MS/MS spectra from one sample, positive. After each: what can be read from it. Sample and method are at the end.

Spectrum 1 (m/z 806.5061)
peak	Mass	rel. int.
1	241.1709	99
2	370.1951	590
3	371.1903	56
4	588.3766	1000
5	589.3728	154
Ion C48H69N3NaO6+, likely [M+Na]+ of C48H69N3O6; structure open. Class: Benzene and substituted derivatives. A better scan would help confirm this. Estimated probability 0.75. Retention time: 14.3 min.
Peak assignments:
  370.1951 C15H29N3NaO6+
  588.3766 C34H51N3NaO4+
  589.3728 C35H52NNaO5+•
Structure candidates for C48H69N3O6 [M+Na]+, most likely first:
  Irganox 3114, CC(C)(C)c1cc(Cn2c(=O)n(Cc3cc(C(C)(C)C)c(O)c(C(C)(C)C)c3)c(=O)n(Cc3cc(C(C)(C)C)c(O)c(C(C)(C)C)c3)c2=O)cc(C(C)(C)C)c1O (0.30)
  something else (0.70)

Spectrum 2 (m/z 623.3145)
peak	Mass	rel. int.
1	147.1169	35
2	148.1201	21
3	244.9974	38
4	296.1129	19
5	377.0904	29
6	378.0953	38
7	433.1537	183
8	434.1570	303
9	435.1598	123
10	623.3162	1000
Best ion formula, uncertain: C33H51O7P2+. What was isolated is the M+2 isotope of that ion. Retention time: 12.2 min.

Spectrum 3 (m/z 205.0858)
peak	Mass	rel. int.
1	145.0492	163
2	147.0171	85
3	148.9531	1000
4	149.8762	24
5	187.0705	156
Best ion formula, uncertain: C12H13O3+. A better scan would help confirm this. Much of the strong signal is not assigned to this ion. Retention time: 13.2 min.

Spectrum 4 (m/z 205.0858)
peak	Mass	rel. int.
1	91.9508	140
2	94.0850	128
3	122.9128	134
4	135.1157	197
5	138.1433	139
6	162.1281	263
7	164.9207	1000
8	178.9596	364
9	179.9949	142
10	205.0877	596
Reads as inorganic or metal-containing ion. A better scan would help confirm this. Estimated probability 0.78. Retention time: 13.2 min.

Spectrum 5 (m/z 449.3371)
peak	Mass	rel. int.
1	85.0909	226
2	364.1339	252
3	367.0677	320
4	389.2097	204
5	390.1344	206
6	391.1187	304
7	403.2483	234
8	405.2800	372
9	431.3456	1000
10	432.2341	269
Best ion formula, uncertain: C26H45N2O4+. A better scan would help confirm this. Much of the strong signal is not assigned to this ion. Retention time: 13.4 min.

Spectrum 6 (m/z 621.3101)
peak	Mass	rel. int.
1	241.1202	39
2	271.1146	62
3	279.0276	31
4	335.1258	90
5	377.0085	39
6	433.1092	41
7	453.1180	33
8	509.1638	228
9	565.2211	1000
Composition C33H51O7P2+; not identified further. A better scan would help confirm this. Much of the strong signal is not assigned to this ion. Retention time: 13.0 min.

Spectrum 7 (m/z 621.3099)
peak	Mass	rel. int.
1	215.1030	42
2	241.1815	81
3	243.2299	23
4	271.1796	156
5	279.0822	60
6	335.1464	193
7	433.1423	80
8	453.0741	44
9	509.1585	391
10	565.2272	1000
Composition C33H51O7P2+; not identified further. A better scan would help confirm this. Much of the strong signal is not assigned to this ion. Retention time: 12.5 min.

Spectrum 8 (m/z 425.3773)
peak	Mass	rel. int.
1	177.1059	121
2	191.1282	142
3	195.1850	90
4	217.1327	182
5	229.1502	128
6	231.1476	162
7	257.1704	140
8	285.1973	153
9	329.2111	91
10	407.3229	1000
Best ion formula, uncertain: C30H49O+. A better scan would help confirm this. Much of the strong signal is not assigned to this ion. Retention time: 12.8 min.

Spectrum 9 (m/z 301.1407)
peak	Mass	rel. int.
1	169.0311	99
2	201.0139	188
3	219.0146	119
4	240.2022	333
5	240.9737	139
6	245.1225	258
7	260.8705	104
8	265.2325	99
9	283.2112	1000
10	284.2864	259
Composition C16H22NaO4+; not identified further. Another ion of the same compound would help confirm this. Retention time: 13.8 min.

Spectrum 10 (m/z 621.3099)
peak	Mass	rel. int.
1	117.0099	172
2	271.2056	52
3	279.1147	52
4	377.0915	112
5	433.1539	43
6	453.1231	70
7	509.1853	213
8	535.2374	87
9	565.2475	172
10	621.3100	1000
Tentatively CC(C)(C)c1ccc(OP2OCC3(CO2)COP(=O)(Oc2ccc(C(C)(C)C)cc2C(C)(C)C)OC3)c(C(C)(C)C)c1 (C33H50O7P2, [M+H]+). Estimated probability 0.55. Retention time: 12.8 min.
Peak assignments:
  271.2056 C19H27O+
  279.1147 C15H20O3P+
  377.0915 C15H23O7P2+
  433.1539 C19H31O7P2+
  453.1231 C21H27O7P2+
  509.1853 C25H35O7P2+
  535.2374 C28H41O6P2+ (loss of C5H10O)
  565.2475 C29H43O7P2+ (loss of C4H8)
  621.3100 C33H51O7P2+ precursor
Structure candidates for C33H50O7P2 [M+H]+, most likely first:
  CC(C)(C)c1ccc(OP2OCC3(CO2)COP(=O)(Oc2ccc(C(C)(C)C)cc2C(C)(C)C)OC3)c(C(C)(C)C)c1 (0.55)
  something else (0.45)

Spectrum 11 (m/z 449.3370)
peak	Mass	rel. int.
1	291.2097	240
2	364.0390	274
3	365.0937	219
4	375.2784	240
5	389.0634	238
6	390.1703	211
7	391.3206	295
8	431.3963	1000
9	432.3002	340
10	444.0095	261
Best ion formula, uncertain: C26H45N2O4+. A better scan would help confirm this. Much of the strong signal is not assigned to this ion. Retention time: 13.2 min.

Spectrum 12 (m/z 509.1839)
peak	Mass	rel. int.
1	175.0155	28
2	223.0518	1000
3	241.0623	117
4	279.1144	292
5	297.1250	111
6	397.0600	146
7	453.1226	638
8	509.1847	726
Reads as metal adduct ion. Estimated probability 0.66. Retention time: 12.3 min.

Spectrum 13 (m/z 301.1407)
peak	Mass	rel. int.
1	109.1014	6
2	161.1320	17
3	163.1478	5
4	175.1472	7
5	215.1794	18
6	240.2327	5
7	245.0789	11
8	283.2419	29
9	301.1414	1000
Ion C16H22NaO4+, likely [M+Na]+ of C16H22O4; structure open. Retention time: 12.6 min.

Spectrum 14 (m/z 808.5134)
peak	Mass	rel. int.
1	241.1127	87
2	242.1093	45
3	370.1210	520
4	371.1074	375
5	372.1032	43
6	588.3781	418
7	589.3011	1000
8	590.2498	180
Best ion formula, uncertain: C48H69N3NaO6+. What was isolated is the M+2 isotope of that ion. Estimated probability 0.72. Retention time: 14.2 min.

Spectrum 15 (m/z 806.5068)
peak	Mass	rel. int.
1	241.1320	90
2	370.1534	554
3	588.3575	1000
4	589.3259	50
Ion C48H69N3NaO6+, likely [M+Na]+ of C48H69N3O6; structure open. Class: Benzene and substituted derivatives. A better scan would help confirm this. Estimated probability 0.75. Retention time: 14.2 min.
Peak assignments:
  241.1320 C13H18N2NaO+
Structure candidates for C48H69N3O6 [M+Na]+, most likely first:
  Irganox 3114, CC(C)(C)c1cc(Cn2c(=O)n(Cc3cc(C(C)(C)C)c(O)c(C(C)(C)C)c3)c(=O)n(Cc3cc(C(C)(C)C)c(O)c(C(C)(C)C)c3)c2=O)cc(C(C)(C)C)c1O (0.30)
  something else (0.70)

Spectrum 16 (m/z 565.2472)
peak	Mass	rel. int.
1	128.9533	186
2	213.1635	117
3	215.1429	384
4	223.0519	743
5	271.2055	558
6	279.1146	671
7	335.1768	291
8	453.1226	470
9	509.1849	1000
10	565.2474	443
Best ion formula, uncertain: C29H43O7P2+. Estimated probability 0.58. Retention time: 12.4 min.
Peak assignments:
  213.1635 C16H21+
  215.1429 C15H19O+
  223.0519 C11H12O3P+
  271.2055 C19H27O+
  279.1146 C15H20O3P+
  335.1768 C19H28O3P+
  453.1226 C21H27O7P2+
  509.1849 C25H35O7P2+ (loss of C4H8)
  565.2474 C29H43O7P2+ precursor

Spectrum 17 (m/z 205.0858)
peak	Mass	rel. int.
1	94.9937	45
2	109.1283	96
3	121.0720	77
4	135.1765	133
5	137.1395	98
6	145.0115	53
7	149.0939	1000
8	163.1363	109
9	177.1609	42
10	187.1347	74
Reads as inorganic or metal-containing ion. A better scan would help confirm this. Estimated probability 0.78. Retention time: 12.6 min.

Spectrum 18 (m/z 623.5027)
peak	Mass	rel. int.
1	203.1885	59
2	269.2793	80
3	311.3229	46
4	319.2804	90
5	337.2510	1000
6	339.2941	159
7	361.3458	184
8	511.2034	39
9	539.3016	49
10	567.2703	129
Best ion formula, uncertain: C41H67O4+. Retention time: 14.1 min.

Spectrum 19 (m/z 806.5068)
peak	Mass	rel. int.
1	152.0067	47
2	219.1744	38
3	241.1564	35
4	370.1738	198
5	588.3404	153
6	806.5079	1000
Tentatively CC(C)Cc1cc(Cn2c(=O)n(Cc3cc(CC(C)C)c(O)c(C(C)(C)C)c3)c(=O)n(Cc3cc(CC(C)C)c(O)c(C(C)(C)C)c3)c2=O)cc(C(C)(C)C)c1O or a related isomer (C48H69N3O6, [M+Na]+). Estimated probability 0.51. Retention time: 14.2 min.
Peak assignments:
  152.0067 C3H3N3NaO3+
  219.1744 C15H23O+
  241.1564 C15H22NaO+
  370.1738 C18H25N3NaO4+
  588.3404 C33H47N3NaO5+
  806.5079 C48H69N3NaO6+ precursor
Structure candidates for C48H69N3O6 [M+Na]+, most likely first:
  Irganox 3114, CC(C)(C)c1cc(Cn2c(=O)n(Cc3cc(C(C)(C)C)c(O)c(C(C)(C)C)c3)c(=O)n(Cc3cc(C(C)(C)C)c(O)c(C(C)(C)C)c3)c2=O)cc(C(C)(C)C)c1O (0.30)
  CC(C)Cc1cc(Cn2c(=O)n(Cc3cc(CC(C)C)c(O)c(C(C)(C)C)c3)c(=O)n(Cc3cc(CC(C)C)c(O)c(C(C)(C)C)c3)c2=O)cc(C(C)(C)C)c1O (0.03)
  something else (0.67)

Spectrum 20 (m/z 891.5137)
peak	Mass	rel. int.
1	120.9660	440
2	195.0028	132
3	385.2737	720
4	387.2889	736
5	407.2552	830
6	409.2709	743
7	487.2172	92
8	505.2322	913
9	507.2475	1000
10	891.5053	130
Ion C50H77NaO10P+, likely [M+Na]+ of C50H77O10P; structure open. Class: Glycerophospholipids. Estimated probability 0.80. Retention time: 12.9 min.
Peak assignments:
  195.0028 C3H9NaO6P+
  385.2737 C25H37O3+
  387.2889 C25H39O3+
  505.2322 C25H39NaO7P+
  507.2475 C25H41NaO7P+
  891.5053 C50H77NaO10P+ precursor

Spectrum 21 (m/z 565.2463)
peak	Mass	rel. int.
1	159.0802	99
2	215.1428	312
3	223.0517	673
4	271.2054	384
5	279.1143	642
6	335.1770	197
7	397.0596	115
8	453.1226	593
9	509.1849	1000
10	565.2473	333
Best ion formula, uncertain: C29H43O7P2+. Estimated probability 0.58. Retention time: 12.0 min.
Peak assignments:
  159.0802 C11H11O+
  215.1428 C15H19O+
  223.0517 C11H12O3P+
  271.2054 C19H27O+
  279.1143 C15H20O3P+
  335.1770 C19H28O3P+
  397.0596 C17H19O7P2+
  453.1226 C21H27O7P2+
  509.1849 C25H35O7P2+ (loss of C4H8)
  565.2473 C29H43O7P2+ precursor

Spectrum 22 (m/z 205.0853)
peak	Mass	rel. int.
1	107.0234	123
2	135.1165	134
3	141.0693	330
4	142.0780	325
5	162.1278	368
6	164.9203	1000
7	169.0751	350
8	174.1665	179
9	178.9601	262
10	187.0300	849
Reads as inorganic or metal-containing ion. A better scan would help confirm this. Estimated probability 0.75. Retention time: 12.3 min.

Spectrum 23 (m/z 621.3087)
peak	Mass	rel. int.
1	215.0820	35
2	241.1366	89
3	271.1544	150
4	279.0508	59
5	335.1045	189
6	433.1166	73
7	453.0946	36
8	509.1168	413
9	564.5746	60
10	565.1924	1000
Composition C33H51O7P2+; not identified further. A better scan would help confirm this. Much of the strong signal is not assigned to this ion. Retention time: 12.3 min.

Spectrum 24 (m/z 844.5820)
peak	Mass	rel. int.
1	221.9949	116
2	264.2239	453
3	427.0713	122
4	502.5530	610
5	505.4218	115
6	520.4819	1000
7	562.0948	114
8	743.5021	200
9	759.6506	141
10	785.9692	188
Best ion formula, uncertain: C49H83NO8P+. A better scan would help confirm this. Retention time: 14.3 min.

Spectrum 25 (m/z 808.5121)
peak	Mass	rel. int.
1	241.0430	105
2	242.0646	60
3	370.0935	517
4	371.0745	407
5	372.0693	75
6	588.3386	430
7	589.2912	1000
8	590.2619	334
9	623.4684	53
Best ion formula, uncertain: C48H69N3NaO6+. What was isolated is the M+2 isotope of that ion. Estimated probability 0.69. Retention time: 14.4 min.

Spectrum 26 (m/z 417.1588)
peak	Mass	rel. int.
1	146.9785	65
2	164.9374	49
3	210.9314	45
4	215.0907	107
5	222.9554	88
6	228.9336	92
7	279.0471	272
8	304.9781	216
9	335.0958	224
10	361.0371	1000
Best ion formula, uncertain: C19H31O6P2+. A better scan would help confirm this. Much of the strong signal is not assigned to this ion. Retention time: 12.5 min.

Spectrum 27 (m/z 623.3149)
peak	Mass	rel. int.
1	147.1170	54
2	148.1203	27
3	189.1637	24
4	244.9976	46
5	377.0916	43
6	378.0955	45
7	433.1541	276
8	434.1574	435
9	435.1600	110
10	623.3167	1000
Best ion formula, uncertain: C33H51O7P2+. What was isolated is the M+2 isotope of that ion. Retention time: 12.1 min.

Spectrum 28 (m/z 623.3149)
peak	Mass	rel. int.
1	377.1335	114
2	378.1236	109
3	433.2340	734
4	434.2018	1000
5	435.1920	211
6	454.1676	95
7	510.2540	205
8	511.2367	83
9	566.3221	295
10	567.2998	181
Best ion formula, uncertain: C33H51O7P2+. What was isolated is the M+2 isotope of that ion. Retention time: 12.1 min.

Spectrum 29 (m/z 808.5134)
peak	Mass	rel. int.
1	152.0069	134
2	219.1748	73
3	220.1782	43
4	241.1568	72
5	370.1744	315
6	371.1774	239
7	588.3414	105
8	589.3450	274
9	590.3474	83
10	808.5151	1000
Best ion formula, uncertain: C48H69N3NaO6+. What was isolated is the M+2 isotope of that ion. Estimated probability 0.65. Retention time: 14.2 min.

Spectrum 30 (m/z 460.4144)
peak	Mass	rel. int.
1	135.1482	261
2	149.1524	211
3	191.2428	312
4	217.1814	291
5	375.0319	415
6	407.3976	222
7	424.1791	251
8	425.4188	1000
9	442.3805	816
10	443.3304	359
Best ion formula, uncertain: C30H54NO2+. Much of the strong signal is not assigned to this ion. Retention time: 12.8 min.

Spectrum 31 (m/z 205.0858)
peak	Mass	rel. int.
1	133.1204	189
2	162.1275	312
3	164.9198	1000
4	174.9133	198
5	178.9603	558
Reads as inorganic or metal-containing ion. A better scan would help confirm this. Estimated probability 0.78. Retention time: 13.3 min.

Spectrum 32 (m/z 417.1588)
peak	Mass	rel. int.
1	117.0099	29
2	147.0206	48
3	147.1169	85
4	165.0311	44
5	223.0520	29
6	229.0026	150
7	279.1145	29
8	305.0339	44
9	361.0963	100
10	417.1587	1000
Tentatively CC(C)(C)c1ccc(OP2OCC3(COP(O)OC3)CO2)c(C(C)(C)C)c1 (C19H30O6P2, [M+H]+). Estimated probability 0.58. Retention time: 12.5 min.
Peak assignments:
  147.0206 C5H8O3P+
  147.1169 C11H15+
  223.0520 C11H12O3P+
  229.0026 C5H11O6P2+
  279.1145 C15H20O3P+
  305.0339 C11H15O6P2+
  361.0963 C15H23O6P2+ (loss of C4H8)
  417.1587 C19H31O6P2+ precursor
Structure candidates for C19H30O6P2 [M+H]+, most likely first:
  CC(C)(C)c1ccc(OP2OCC3(COP(O)OC3)CO2)c(C(C)(C)C)c1 (0.58)
  something else (0.42)

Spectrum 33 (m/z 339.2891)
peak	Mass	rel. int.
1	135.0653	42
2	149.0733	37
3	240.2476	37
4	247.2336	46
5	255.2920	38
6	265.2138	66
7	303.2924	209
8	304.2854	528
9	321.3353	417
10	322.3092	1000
Best ion formula, uncertain: C21H39O3+. A better scan would help confirm this. Much of the strong signal is not assigned to this ion. Retention time: 13.8 min.

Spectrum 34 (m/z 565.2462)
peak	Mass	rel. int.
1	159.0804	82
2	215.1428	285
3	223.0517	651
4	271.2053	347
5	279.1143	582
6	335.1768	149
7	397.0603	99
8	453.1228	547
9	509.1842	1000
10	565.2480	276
Best ion formula, uncertain: C29H43O7P2+. Estimated probability 0.58. Retention time: 12.2 min.
Peak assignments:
  159.0804 C11H11O+
  215.1428 C15H19O+
  223.0517 C11H12O3P+
  271.2053 C19H27O+
  279.1143 C15H20O3P+
  335.1768 C19H28O3P+
  397.0603 C17H19O7P2+
  453.1228 C21H27O7P2+
  509.1842 C25H35O7P2+ (loss of C4H8)
  565.2480 C29H43O7P2+ precursor

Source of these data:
Sample origin: Homo sapiens
Acquired on: LTQ Orbitrap Velos
Material: cultured cells (lipid extract)
Time: 24 h post infection
Method: positive ion mode lipidomics, LC-MS/MS
Treatment: mock infection
Strain: Huh7 cell line
Project: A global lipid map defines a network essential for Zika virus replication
